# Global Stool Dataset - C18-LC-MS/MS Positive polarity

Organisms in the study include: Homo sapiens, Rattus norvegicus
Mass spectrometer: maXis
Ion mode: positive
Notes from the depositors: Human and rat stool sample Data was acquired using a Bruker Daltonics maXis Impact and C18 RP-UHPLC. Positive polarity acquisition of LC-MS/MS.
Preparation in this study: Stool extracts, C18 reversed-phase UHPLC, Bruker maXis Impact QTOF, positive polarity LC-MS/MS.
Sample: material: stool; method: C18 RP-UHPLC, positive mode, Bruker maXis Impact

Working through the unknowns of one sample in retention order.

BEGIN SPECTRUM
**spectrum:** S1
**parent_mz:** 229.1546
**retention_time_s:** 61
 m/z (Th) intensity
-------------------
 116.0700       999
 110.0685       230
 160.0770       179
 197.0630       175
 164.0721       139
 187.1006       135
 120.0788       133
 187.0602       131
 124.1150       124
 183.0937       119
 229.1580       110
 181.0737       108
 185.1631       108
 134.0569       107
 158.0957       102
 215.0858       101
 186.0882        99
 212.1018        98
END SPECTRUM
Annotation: Best ion formula, uncertain: C11H21N2O3+.

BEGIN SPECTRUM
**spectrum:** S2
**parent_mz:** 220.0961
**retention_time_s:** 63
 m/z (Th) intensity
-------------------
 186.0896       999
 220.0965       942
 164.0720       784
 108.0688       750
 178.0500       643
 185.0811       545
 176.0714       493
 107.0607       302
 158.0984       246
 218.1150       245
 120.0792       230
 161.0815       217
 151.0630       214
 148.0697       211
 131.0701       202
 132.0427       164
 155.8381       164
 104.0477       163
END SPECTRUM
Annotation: Best ion formula, uncertain: C12H14NO3+.

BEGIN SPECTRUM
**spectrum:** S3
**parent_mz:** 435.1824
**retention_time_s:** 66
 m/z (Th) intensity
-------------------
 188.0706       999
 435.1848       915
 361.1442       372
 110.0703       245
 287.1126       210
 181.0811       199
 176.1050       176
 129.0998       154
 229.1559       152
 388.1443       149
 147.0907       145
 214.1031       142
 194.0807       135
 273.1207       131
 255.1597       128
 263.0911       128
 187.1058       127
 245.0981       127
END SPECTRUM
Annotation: Low-mass fragments fit 147.0907 C9H11N2+, 110.0703 C5H8N3+.

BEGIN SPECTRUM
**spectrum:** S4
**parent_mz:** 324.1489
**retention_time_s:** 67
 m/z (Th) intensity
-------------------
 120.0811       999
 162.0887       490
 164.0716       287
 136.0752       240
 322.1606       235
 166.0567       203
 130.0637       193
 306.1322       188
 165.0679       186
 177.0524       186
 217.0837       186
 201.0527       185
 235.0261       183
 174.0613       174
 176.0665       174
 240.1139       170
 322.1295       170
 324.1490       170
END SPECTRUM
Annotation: Low-mass fragments fit 120.0811 C8H10N+.

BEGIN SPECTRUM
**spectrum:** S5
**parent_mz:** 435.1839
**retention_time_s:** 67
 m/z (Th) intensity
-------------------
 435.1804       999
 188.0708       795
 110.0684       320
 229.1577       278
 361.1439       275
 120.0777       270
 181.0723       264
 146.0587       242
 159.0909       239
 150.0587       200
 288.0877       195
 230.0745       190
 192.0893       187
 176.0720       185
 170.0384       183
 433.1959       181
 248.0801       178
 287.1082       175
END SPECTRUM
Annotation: Low-mass fragments fit 159.0909 C10H11N2+.

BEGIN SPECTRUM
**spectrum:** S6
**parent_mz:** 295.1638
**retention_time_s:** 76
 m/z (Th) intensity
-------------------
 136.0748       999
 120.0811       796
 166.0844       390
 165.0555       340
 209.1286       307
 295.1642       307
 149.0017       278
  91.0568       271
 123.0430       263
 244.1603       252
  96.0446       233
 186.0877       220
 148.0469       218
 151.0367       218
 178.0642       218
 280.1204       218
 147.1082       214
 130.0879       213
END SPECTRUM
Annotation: C15H23N2O4+; most likely C15H22N2O4 as [M+H]+. No structure assigned. A better scan would help confirm this.
Fragment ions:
- m/z 295.1642 C15H23N2O4+ precursor
- m/z 209.1286 C11H17N2O2+ (C4H6O2 lost)
- m/z 178.0642 C13H8N+
- m/z 166.0844 C9H12NO2+
- m/z 165.0555 C12H7N+•
- m/z 136.0748 C8H10NO+
- m/z 123.0430 C7H7O2+
- m/z 120.0811 C8H10N+
- m/z 96.0446 C5H6NO+

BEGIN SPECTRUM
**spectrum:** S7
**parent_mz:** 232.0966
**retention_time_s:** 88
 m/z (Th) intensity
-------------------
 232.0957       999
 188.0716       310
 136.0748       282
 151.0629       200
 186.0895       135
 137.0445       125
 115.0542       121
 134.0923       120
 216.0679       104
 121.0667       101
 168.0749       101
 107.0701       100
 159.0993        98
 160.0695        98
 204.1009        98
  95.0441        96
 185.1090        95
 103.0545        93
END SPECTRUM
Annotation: Best ion formula, uncertain: C13H14NO3+.

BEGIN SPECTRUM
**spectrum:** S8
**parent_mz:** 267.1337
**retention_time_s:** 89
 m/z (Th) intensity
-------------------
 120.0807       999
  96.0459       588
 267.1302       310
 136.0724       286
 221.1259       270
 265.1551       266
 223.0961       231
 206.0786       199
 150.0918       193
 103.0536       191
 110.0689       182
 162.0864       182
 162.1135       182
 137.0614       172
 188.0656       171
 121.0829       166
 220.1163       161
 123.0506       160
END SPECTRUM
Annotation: Best ion formula, uncertain: C13H19N2O4+. This spectrum alone may not be enough to confirm it.
